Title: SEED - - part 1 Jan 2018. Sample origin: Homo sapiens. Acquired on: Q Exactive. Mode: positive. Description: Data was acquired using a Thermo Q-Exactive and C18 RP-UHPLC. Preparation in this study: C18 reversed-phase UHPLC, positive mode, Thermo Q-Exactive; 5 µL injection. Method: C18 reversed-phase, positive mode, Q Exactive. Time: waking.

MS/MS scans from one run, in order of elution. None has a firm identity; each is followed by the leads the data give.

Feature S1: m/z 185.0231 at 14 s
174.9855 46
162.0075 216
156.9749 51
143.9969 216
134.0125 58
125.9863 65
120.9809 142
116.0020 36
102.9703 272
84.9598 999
Reads as calcium adduct ion (CaC5H9N2O3+).

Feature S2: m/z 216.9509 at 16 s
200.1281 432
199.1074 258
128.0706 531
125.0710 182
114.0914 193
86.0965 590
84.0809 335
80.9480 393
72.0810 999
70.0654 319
No formula scored well. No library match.

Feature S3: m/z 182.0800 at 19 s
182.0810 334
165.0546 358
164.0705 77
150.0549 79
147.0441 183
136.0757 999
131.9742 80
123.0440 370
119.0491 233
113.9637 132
Mass differences fit NH3 to 165.0546, H2O + NH3 to 147.0441, CH2O2 to 136.0757. By mass alone: 136.0757 C8H10NO+, 123.0440 C7H7O2+. No formula scored well. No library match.

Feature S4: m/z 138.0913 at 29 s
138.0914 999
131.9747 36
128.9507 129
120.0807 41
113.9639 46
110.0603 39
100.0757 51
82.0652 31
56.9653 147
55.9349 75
Ion C8H12NO+, likely [M+H]+ of C8H11NO; structure open.

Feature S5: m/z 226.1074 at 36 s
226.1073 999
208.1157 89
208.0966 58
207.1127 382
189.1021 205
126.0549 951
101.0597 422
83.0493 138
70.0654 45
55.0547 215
Ion C11H16NO4+, likely [M+H]+ of C11H15NO4; structure open.
Peak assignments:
  55.0547: C4H7+
  70.0654: C4H8N+
  83.0493: C5H7O+
  101.0597: C5H9O2+
  126.0549: C6H8NO2+
  208.0966: C11H14NO3+ (loss of H2O)
  226.1073: precursor
Chance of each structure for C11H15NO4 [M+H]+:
  5-(3-hydroxy-2-methyl-4-oxo-1-pyridinyl)pentanoic acid, Cc1c(O)c(=O)ccn1CCCCC(=O)O: 0.17
  Cc1cc(O)cc(=O)n1CCCCC(=O)O (in silico): 0.06
  not listed: 0.77

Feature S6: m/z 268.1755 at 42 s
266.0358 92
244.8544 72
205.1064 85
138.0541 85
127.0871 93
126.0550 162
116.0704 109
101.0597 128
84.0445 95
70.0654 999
Composition C11H26NO6+; not identified further. A better scan would help confirm this.
Peak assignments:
  101.0597: C5H9O2+
  205.1064: C9H17O5+ (loss of C2H9NO)

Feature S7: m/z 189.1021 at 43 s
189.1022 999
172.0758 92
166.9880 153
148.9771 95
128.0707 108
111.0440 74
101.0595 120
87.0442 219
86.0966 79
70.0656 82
Tentative composition C11H13N2O+.

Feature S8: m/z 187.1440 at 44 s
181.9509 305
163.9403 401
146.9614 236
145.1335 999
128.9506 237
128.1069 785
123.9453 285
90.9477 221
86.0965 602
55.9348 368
C9H18N2O2, seen as [M+H]+; assigned to N-(5-acetamidopentyl)acetamide, CC(=O)NCCCCCNC(C)=O.

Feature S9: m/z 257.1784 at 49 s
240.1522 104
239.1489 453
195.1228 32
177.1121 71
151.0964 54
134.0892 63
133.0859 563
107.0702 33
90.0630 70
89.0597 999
Likely pentaethylene glycol, OCCOCCOCCOCCOCCO (C10H22O6, [M+NH4]+). What was isolated is the M+1 isotope of that ion.

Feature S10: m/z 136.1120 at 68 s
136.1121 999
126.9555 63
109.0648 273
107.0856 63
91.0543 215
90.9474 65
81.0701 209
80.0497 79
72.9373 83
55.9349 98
Composition C9H14N+; not identified further. A better scan would help confirm this.

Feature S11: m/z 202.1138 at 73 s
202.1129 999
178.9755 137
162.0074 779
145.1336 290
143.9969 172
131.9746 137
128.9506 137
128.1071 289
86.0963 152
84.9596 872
By mass alone: 128.1071 C7H14NO+. No formula scored well. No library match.

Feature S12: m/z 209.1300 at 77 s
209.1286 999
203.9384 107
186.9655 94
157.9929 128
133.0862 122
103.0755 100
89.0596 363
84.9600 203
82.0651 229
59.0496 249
By mass alone: 103.0755 C5H11O2+, 89.0596 C4H9O2+, 82.0651 C5H8N+, 59.0496 C3H7O+. No formula scored well. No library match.

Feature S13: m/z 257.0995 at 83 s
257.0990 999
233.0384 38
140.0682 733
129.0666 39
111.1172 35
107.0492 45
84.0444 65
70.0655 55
By mass alone: 107.0492 C7H7O+, 84.0444 C4H6NO+, 70.0655 C4H8N+. No formula scored well. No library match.

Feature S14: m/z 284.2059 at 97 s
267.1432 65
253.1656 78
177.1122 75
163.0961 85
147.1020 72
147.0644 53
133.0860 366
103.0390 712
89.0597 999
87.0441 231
No formula scored well. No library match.

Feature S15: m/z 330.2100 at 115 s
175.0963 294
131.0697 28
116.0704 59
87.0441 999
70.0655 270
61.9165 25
By mass alone: 116.0704 C5H10NO2+, 87.0441 C4H7O2+, 70.0655 C4H8N+. Ranked ion formulas (unconfirmed): C17H32NO3S+ (score 0.22, explains 73%). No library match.

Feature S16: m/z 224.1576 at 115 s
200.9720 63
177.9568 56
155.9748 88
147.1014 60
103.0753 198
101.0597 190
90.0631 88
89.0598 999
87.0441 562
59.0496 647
Tentatively Tetraglyme, COCCOCCOCCOCCOC or a related isomer (C10H22O5, [M+H]+). Likely class: Organooxygen compounds. What was isolated is the M+1 isotope of that ion.

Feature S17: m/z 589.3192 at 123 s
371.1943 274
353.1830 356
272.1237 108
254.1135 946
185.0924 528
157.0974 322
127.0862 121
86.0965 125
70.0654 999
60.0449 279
By mass alone: 157.0974 C7H13N2O2+, 127.0862 C6H11N2O+, 86.0965 C5H12N+, 70.0654 C4H8N+, 60.0449 C2H6NO+. Ranked ion formulas (unconfirmed): C25H45N6O10+ (score 0.15, explains 94%). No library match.

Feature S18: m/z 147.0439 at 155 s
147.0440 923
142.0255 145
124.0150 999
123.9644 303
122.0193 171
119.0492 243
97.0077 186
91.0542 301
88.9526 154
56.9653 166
Composition C9H7O2+; not identified further. Much of the strong signal is not assigned to this ion.

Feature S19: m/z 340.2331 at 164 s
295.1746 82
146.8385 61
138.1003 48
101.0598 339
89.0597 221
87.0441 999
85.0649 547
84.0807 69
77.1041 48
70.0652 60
Tentative composition C15H34NO7+.
Peak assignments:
  85.0649: C5H9O+
  87.0441: C4H7O2+
  89.0597: C4H9O2+
  101.0598: C5H9O2+
  295.1746: C13H27O7+ (loss of C2H7N)
Chance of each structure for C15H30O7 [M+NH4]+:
  C=C(C)OCCOCCOCCOCCOCCOCCO: 0.17
  CC(=O)OCCOCCOCCOCCOCCOC(C)C: 0.12
  not listed: 0.71

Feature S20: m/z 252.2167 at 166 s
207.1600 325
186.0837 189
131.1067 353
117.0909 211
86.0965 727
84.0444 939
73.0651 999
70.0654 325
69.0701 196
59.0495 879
Composition C12H30NO4+; not identified further. A better scan would help confirm this.
Peak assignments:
  59.0495: C3H7O+
  69.0701: C5H9+
  73.0651: C4H9O+
  117.0909: C6H13O2+
  131.1067: C7H15O2+
  207.1600: C10H23O4+ (loss of C2H7N)

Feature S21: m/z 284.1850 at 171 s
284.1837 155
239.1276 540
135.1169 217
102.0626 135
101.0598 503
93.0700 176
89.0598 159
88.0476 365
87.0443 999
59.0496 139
Tentative composition C15H26NO4+.
Peak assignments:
  59.0496: C3H7O+
  87.0443: C4H7O2+
  93.0700: C7H9+
  101.0598: C5H9O2+
  135.1169: C10H15+
  239.1276: C13H19O4+ (loss of C2H7N)
  284.1837: precursor

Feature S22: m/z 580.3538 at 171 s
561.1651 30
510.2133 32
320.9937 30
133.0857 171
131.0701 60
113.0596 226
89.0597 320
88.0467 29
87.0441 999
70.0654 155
Tentative composition C24H54NO14+.
Peak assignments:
  87.0441: C4H7O2+
  89.0597: C4H9O2+
  113.0596: C6H9O2+
  131.0701: C6H11O3+
  133.0857: C6H13O3+
Chance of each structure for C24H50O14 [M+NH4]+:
  OCCOCCOCCOCCOCCOCCOCCOCCOCCOCCOCCOCCOO: 0.20
  OCCOCCOCCOCCOCCOCCOOCCOCCOCCOCCOCCOCCO: 0.04
  not listed: 0.76

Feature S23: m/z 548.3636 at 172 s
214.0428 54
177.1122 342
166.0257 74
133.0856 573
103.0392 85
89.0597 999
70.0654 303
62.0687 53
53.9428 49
Tentative composition C24H54NO12+.
Peak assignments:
  70.0654: C4H8N+
  89.0597: C4H9O2+
  103.0392: C4H7O3+
  133.0856: C6H13O3+
  177.1122: C8H17O4+

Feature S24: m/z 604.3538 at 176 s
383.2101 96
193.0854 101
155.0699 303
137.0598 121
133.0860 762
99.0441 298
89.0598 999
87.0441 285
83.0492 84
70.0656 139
Ion C26H54NO14+, likely [M+NH4]+ of C26H50O14; structure open.
Peak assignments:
  83.0492: C5H7O+
  87.0441: C4H7O2+
  89.0598: C4H9O2+
  99.0441: C5H7O2+
  133.0860: C6H13O3+
  137.0598: C8H9O2+
  155.0699: C8H11O3+
  193.0854: C11H13O3+
Chance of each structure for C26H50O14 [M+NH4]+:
  OCCOCCOCCOCCOCCOC1COC2C(OCCOCCOCCOCCOCCO)COC12 (in silico): 0.11
  OCCOCCOCCOCCOCCOCCOC1COC2C(OCCOCCOCCOCCO)COC12 (in silico): 0.04
  not listed: 0.85

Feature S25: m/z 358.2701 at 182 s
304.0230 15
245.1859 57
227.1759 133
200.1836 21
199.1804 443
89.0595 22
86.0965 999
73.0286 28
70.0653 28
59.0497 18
Ion C18H36N3O4+, likely [M+H]+ of C18H35N3O4; structure open.
Peak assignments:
  86.0965: C5H12N+
  199.1804: C11H23N2O+
  227.1759: C12H23N2O2+
  245.1859: C12H25N2O3+
Chance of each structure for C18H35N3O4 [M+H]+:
  Leu-leu-leu, CC(C)CC(N)C(=O)NC(CC(C)C)C(=O)NC(CC(C)C)C(=O)O: 0.15
  Ile-Ile-Ile, CCC(C)C(N)C(=O)NC(C(=O)NC(C(=O)O)C(C)CC)C(C)CC: 0.04
  not listed: 0.81

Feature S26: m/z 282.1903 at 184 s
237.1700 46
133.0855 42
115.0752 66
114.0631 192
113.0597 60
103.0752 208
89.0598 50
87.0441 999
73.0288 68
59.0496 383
Ion C12H28NO6+, likely [M+NH4]+ of C12H24O6; structure open.
Peak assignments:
  59.0496: C3H7O+
  73.0288: C3H5O2+
  87.0441: C4H7O2+
  89.0598: C4H9O2+
  103.0752: C5H11O2+
  113.0597: C6H9O2+
  115.0752: C6H11O2+
  133.0855: C6H13O3+
  237.1700: C11H25O5+ (loss of CH3NO)

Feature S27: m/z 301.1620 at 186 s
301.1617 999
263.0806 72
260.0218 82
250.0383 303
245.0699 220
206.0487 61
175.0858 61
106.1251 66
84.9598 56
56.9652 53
Tentative composition C13H26NaO6+. This ion alone may not settle the call.

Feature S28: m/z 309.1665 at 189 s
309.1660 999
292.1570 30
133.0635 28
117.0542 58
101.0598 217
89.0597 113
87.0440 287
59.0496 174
Tentative composition C15H26NaO5+. This ion alone may not settle the call.
Peak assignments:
  59.0496: C3H7O+
  87.0440: C4H7O2+
  89.0597: C4H9O2+
  101.0598: C5H9O2+
  117.0542: C5H9O3+
  309.1660: precursor

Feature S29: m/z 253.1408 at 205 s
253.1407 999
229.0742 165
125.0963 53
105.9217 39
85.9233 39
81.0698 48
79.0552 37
Composition C12H22NaO4+; not identified further. This ion alone may not settle the call.

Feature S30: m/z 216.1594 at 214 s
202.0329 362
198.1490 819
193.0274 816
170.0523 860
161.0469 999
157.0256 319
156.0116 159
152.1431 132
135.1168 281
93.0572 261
Ion C11H22NO3+, likely [M+H]+ of C11H21NO3; structure open. Much of the strong signal is not assigned to this ion.
